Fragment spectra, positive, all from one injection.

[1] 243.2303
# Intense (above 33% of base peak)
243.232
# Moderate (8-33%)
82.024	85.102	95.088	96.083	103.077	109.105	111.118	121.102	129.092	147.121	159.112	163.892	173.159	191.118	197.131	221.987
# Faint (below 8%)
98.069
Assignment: Ion formula C15H31O2+; adduct and structure open. This scan alone may not settle the call. Elutes at 7.6 min.

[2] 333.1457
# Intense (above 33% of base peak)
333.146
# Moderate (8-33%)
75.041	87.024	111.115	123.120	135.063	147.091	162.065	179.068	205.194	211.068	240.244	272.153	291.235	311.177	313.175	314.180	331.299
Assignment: Ion formula C20H22NaO3+; adduct and structure open. This ion alone may not settle the call. Elutes at 7.5 min.

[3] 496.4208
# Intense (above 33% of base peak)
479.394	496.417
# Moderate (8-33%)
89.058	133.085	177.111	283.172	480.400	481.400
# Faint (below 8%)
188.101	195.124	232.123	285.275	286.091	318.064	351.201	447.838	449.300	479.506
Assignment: Tentative composition C26H58NO7+. This scan alone may not settle the call. Elutes at 7.6 min.
Peak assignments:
- 195.124 C8H19O5+
- 479.394 C26H55O7+ (NH3 lost)
- 496.417 C26H58NO7+ precursor
Structure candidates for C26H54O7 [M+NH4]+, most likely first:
- 3,6,9,12,15,18-Hexaoxadotriacontan-1-ol, CCCCCCCCCCCCCCOCCOCCOCCOCCOCCOCCO (0.24)
- other (0.76)

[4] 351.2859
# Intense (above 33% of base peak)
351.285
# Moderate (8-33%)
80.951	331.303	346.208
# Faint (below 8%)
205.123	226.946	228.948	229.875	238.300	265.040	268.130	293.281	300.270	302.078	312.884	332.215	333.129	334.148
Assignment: Ion formula C20H40NaO3+; adduct and structure open. This ion alone may not settle the call. Elutes at 7.9 min.

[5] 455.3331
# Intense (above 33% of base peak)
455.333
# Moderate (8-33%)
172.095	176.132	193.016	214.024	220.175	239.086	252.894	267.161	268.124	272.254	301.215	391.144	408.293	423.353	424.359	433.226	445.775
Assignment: Tentative composition C24H48NaO6+. This ion alone may not settle the call. Some main peaks are unassigned, so the spectrum may be mixed. Elutes at 8.0 min.

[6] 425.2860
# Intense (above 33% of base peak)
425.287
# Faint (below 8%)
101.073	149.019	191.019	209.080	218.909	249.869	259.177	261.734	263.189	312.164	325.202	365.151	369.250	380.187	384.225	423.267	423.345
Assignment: Tentative composition C22H42NaO6+. This ion alone may not settle the call. Elutes at 7.7 min.

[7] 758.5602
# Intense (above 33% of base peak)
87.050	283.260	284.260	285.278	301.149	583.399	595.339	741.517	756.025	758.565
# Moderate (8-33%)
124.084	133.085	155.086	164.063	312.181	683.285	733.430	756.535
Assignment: Fragments with one fitting formula: 155.086 C12H11+. No confident formula. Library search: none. Elutes at 7.8 min.

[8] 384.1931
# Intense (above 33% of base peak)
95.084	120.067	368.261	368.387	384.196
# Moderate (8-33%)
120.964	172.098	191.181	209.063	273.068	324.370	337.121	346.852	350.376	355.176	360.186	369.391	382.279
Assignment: Ion formula C24H27NNaO2+; adduct and structure open. This ion alone may not settle the call. Some main peaks are unassigned, so the spectrum may be mixed. Elutes at 7.6 min.

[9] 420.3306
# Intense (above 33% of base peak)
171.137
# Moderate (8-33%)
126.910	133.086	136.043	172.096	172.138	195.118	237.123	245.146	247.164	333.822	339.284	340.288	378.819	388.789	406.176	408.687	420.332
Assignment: [M+NH4]+ of C22H42O6; a weak lead is Triethylene glycol bis(2-ethylhexanoate), CCCCC(CC)C(=O)OCCOCCOCCOC(=O)C(CC)CCCC or something close to it. Some main peaks are unassigned, so the spectrum may be mixed. Elutes at 7.7 min.

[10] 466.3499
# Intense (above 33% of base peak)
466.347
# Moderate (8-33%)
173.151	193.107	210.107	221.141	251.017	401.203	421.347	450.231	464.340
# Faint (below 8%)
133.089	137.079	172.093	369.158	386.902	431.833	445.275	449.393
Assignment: Tentative composition C25H49NNaO5+. This ion alone may not settle the call. Elutes at 7.9 min.

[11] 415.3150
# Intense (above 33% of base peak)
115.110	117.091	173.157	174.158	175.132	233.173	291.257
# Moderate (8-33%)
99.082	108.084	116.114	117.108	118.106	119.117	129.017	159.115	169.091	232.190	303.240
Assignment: Fragments with one fitting formula: 119.117 C5H15N2O+, 99.082 C6H11O+. No confident formula. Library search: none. Elutes at 7.9 min.

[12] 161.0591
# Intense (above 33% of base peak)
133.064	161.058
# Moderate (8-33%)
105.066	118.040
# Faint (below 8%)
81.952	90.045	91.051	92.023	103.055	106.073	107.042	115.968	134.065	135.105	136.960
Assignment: Likely formula C10H8O2 ([M+H]+, ion C10H9O2+). This scan alone may not settle the call. Elutes at 7.5 min.
Peak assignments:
- 103.055 C8H7+ (C2H2O2 lost)
- 133.064 C9H9O+ (CO lost)
- 161.058 C10H9O2+ precursor
Structure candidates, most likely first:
- 4-Methoxycinnamic acid, COc1ccc(C=CC(=O)O)cc1 as [M+H-H2O]+ (0.08)
- 7-methyl-1-benzofuran-5-carbaldehyde, Cc1cc(C=O)cc2ccoc12 as [M+H]+ (0.03)
- other (0.89)

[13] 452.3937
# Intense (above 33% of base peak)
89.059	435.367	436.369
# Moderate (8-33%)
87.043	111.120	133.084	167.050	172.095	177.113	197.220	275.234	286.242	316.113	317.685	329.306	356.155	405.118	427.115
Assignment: Ion formula C24H54NO6+; adduct and structure open. This scan alone may not settle the call. Some main peaks are unassigned, so the spectrum may be mixed. Elutes at 7.7 min.

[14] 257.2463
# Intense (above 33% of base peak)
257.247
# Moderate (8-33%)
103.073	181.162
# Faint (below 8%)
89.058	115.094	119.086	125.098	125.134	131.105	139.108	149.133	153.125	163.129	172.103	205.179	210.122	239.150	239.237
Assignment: Tentative composition C16H33O2+. Elutes at 7.9 min.

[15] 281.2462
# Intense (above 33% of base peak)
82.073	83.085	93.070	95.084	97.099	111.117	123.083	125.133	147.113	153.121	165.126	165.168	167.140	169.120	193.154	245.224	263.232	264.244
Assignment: Ion formula C18H33O2+; adduct and structure open. Some main peaks are unassigned, so the spectrum may be mixed. Elutes at 7.6 min.

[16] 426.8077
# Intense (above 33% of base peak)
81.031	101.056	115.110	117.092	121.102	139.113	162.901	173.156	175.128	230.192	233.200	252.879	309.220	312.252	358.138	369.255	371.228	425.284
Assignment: Tentative composition C9H6Cl6NaO3S+. Some main peaks are unassigned, so the spectrum may be mixed. Elutes at 8.0 min.

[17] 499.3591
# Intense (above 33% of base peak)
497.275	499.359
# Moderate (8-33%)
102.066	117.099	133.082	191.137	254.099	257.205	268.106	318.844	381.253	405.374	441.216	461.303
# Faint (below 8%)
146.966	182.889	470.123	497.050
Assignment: Tentative composition C26H52NaO7+. This ion alone may not settle the call. Elutes at 7.9 min.

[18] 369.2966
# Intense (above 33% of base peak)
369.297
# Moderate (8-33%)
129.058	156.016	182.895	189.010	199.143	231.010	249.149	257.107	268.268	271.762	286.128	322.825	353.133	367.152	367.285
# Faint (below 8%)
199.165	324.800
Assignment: Ion formula C20H42NaO4+; adduct and structure open. This ion alone may not settle the call. Elutes at 7.7 min.

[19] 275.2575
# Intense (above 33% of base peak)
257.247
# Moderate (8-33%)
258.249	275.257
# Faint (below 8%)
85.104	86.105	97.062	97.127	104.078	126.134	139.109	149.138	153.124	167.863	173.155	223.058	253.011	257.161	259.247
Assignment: Tentative composition C16H35O3+. Elutes at 7.9 min.
Peak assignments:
- 173.155 C10H21O2+
- 257.247 C16H33O2+ (H2O lost)
- 275.257 C16H35O3+ precursor

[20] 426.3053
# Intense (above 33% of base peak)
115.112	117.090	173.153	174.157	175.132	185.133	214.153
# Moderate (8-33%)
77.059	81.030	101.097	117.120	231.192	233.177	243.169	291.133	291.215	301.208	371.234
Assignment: Tentative composition C20H44NO8+. This scan alone may not settle the call. Elutes at 7.9 min.
Peak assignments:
- 77.059 C3H9O2+
- 101.097 C6H13O+
- 115.112 C7H15O+
- 117.090 C6H13O2+
- 173.153 C10H21O2+
- 175.132 C9H19O3+
- 185.133 C14H17+
- 291.215 C15H31O5+

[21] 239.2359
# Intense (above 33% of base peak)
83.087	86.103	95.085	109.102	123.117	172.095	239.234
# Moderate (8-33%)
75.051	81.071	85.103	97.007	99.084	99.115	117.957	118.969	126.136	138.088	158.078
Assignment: Fragments with one fitting formula: 123.117 C9H15+, 109.102 C8H13+, 99.115 C7H15+, 95.085 C7H11+, 81.071 C6H9+. No confident formula. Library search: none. Elutes at 7.9 min.

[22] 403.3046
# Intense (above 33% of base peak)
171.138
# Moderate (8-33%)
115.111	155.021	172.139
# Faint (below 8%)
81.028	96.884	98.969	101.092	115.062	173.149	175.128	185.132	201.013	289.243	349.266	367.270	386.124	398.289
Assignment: [M+H]+ of C22H42O6; a weak lead is Triethylene glycol bis(2-ethylhexanoate), CCCCC(CC)C(=O)OCCOCCOCCOC(=O)C(CC)CCCC or something close to it. This scan alone may not settle the call. Elutes at 7.7 min.
Peak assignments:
- 115.111 C7H15O+
- 171.138 C10H19O2+
- 185.132 C14H17+
Structure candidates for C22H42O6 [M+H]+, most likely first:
- Triethylene glycol bis(2-ethylhexanoate), CCCCC(CC)C(=O)OCCOCCOCCOC(=O)C(CC)CCCC (0.10)
- other (0.90)

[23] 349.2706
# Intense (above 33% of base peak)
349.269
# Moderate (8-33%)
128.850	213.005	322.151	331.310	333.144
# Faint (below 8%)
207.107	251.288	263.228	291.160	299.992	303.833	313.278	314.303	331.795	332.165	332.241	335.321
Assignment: Tentative composition C20H38NaO3+. This ion alone may not settle the call. Elutes at 7.6 min.

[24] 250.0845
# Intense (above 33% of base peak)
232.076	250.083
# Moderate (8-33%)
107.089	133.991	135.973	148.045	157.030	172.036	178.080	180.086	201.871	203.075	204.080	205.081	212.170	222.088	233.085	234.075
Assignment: Neutral losses: CO to 222.088, CH2O2 to 204.080. Formula candidates: C16H12NO2+ (30% of fragment height). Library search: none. Elutes at 7.6 min.

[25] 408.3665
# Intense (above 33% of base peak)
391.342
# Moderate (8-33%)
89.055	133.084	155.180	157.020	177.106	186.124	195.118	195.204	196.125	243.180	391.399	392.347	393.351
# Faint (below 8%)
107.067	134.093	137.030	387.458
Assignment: Likely formula C22H46O5 ([M+NH4]+, ion C22H50NO5+). This scan alone may not settle the call. Elutes at 7.7 min.
Peak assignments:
- 155.180 C11H23+
- 391.342 C22H47O5+ (NH3 lost)
Structure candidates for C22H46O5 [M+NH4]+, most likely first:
- 2-[2-[2-(2-tetradecoxyethoxy)ethoxy]ethoxy]ethanol, CCCCCCCCCCCCCCOCCOCCOCCOCCO (0.24)
- other (0.76)

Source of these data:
Organism or sample type: Homo sapiens
MS platform: maXis
Study design: Skin swabs from healthy volunteers were collected weekly over 9 weeks while beauty product use was stopped, then a set of common products was applied, then normal routines resumed. The study asks how personal care products change skin chemistry and how long their ingredients persist.
Sample: time: week 0; treatment: personal products before study; method: C18 positive ESI, maXis Q-TOF; clinical group: healthy; material: skin swab, Face
Project: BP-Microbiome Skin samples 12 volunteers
